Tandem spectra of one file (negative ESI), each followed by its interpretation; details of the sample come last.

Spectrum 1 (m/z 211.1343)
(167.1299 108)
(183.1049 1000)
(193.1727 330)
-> Tentative composition C12H19O3-. A better scan would help confirm this. Much of the strong signal is not assigned to this ion. Observed at 5703 s. Collision energy 35.

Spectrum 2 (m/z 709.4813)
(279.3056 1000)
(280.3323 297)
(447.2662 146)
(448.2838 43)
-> Tentatively the lipid PA 37:4 (C40H71O8P, [M-H]-). A better scan would help confirm this. Observed at 5735 s. Collision energy 35.
Peak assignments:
279.3056 C20H39-
447.2662 C26H40O4P-

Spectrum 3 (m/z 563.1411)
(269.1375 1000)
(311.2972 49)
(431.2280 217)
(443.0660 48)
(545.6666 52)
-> Tentative composition C26H27O14-. A better scan would help confirm this. Observed at 5778 s. Collision energy 35.

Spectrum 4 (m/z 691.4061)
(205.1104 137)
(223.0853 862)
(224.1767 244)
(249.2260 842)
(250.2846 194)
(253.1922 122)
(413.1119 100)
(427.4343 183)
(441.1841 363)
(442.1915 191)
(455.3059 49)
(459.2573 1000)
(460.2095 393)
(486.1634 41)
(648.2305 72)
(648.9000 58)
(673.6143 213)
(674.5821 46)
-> Tentative composition C38H59O11-. A better scan would help confirm this. Much of the strong signal is not assigned to this ion. Observed at 5752 s. Collision energy 35.

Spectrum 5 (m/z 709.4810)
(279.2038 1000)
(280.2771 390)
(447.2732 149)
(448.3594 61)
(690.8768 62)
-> Tentative composition C40H70O8P-. A better scan would help confirm this. Much of the strong signal is not assigned to this ion. Observed at 5811 s. Collision energy 35.

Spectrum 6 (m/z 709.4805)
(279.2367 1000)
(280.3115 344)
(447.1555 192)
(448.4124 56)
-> Ion formula C40H70O8P-; adduct and structure open. A better scan would help confirm this. Much of the strong signal is not assigned to this ion. Observed at 5773 s. Collision energy 35.

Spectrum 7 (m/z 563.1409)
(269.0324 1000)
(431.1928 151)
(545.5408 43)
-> Ion formula C26H27O14-; adduct and structure open. A better scan would help confirm this. Observed at 5818 s. Collision energy 35.

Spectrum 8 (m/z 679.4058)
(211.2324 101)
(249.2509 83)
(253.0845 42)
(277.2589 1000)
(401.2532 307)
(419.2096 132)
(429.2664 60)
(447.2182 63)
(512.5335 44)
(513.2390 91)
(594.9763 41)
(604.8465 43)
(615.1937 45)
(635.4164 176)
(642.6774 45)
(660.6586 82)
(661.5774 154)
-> Tentative composition C37H59O11-. Much of the strong signal is not assigned to this ion. Observed at 5808 s. Collision energy 35.

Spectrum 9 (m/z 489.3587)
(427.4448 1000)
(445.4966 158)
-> Tentative composition C30H49O5-. A better scan would help confirm this. Much of the strong signal is not assigned to this ion. Observed at 5849 s. Collision energy 35.

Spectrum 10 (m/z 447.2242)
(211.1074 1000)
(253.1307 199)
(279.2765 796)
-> Ion formula C21H35O10-; adduct and structure open. A better scan would help confirm this. Much of the strong signal is not assigned to this ion. Observed at 5723 s. Collision energy 35.

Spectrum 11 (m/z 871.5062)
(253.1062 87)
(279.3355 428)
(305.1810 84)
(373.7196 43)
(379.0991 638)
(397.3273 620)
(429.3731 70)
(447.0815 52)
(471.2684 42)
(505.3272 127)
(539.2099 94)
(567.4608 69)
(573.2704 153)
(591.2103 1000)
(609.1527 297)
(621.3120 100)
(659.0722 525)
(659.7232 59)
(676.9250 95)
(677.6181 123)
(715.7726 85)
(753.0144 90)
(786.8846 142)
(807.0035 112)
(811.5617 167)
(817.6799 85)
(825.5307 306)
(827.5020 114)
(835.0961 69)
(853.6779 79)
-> Tentative composition C45H75O16-. A better scan would help confirm this. Much of the strong signal is not assigned to this ion. Observed at 5792 s. Collision energy 35.

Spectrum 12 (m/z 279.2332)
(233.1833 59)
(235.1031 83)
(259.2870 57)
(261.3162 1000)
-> Tentative composition C18H31O2-. A better scan would help confirm this. Much of the strong signal is not assigned to this ion. Observed at 5837 s. Collision energy 35.

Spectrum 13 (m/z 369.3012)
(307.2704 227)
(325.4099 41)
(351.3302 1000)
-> Tentative composition C22H41O4-. A better scan would help confirm this. Much of the strong signal is not assigned to this ion. Observed at 5878 s. Collision energy 35.

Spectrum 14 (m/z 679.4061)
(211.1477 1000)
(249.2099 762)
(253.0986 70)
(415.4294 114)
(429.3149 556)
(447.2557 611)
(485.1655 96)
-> Tentative composition C37H59O11-. A better scan would help confirm this. Observed at 5729 s. Collision energy 35.

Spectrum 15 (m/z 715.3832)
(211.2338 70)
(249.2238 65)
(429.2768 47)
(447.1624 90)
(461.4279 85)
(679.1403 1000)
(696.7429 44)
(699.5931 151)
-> Tentative composition C37H60ClO11-. Another ion of the same compound would help confirm this. Much of the strong signal is not assigned to this ion. Observed at 5726 s. Collision energy 35.

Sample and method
Listed for the study as a whole: Petroselinum crispum, blank sample
MS platform: LTQ-FT (Thermo Fisher Scientific)
Sample: treatment: greenhouse grown, 15N labeled; tissue: shoot; organism: Petroselinum crispum; cultivar: Paramount
Data set: LC-MS analysis of parsley
Repository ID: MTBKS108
